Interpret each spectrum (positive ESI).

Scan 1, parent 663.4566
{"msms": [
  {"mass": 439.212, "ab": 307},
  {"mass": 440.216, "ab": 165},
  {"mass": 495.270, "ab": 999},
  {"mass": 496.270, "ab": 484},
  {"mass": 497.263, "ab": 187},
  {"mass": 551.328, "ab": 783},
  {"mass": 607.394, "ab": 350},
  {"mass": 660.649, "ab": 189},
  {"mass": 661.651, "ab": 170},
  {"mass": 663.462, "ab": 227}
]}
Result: Ion C42H64O4P+, likely [M+H]+ of C42H63O4P; structure open. tR 777 s.

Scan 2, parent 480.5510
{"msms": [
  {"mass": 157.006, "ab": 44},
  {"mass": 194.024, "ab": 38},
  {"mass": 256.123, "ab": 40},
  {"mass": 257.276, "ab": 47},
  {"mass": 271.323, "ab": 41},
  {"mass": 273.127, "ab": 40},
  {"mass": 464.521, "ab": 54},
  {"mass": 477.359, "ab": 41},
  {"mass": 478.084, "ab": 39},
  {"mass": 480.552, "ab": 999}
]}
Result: Best ion formula, uncertain: C33H70N+. tR 776 s.

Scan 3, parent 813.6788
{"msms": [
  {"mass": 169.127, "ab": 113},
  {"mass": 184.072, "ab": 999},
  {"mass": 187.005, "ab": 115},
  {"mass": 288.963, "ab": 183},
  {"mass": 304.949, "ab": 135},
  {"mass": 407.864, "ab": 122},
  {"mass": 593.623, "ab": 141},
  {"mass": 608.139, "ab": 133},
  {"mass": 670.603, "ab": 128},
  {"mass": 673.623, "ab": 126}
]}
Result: Best ion formula, uncertain: C47H94N2O6P+. A better scan would help confirm this. tR 810 s.

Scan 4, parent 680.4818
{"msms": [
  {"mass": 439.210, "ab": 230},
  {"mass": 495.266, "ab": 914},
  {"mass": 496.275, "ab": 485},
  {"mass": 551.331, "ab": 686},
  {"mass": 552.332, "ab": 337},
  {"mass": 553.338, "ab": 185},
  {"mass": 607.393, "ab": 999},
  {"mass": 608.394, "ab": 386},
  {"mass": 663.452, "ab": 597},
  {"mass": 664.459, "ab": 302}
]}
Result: [M+NH4]+ of C42H63O4P, probably Tris(2,4-di-tert-butylphenyl)phosphate, CC(C)(C)c1ccc(OP(=O)(Oc2ccc(C(C)(C)C)cc2C(C)(C)C)Oc2ccc(C(C)(C)C)cc2C(C)(C)C)c(C(C)(C)C)c1. Class: Organic phosphoric acids and derivatives. Confidence 0.79. tR 776 s.
Assigned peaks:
  495.266 = C30H40O4P+
  551.331 = C34H48O4P+
  553.338 = C34H50O4P+
  607.393 = C38H56O4P+ (C4H11N lost)
  663.452 = C42H64O4P+ (NH3 lost)
Chance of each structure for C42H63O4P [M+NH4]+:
  Tris(2,4-di-tert-butylphenyl)phosphate, CC(C)(C)c1ccc(OP(=O)(Oc2ccc(C(C)(C)C)cc2C(C)(C)C)Oc2ccc(C(C)(C)C)cc2C(C)(C)C)c(C(C)(C)C)c1 (79%)
  something else (21%)

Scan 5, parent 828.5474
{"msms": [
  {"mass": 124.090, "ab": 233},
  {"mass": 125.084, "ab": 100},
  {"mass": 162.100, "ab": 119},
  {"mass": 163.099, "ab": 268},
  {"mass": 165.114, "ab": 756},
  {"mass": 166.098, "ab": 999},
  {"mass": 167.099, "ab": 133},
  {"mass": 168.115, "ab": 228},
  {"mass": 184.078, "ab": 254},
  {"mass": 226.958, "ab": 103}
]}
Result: Tentatively the lipid PC 38:6 (C46H80NO8P, [M+Na]+). Another ion of the same compound would help confirm this. Confidence 0.51. tR 779 s.

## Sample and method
Instrument: maXis
Sample metadata: run type: blank
Project: 3D WinCF Tubes
Keywords: cystic fibrosis
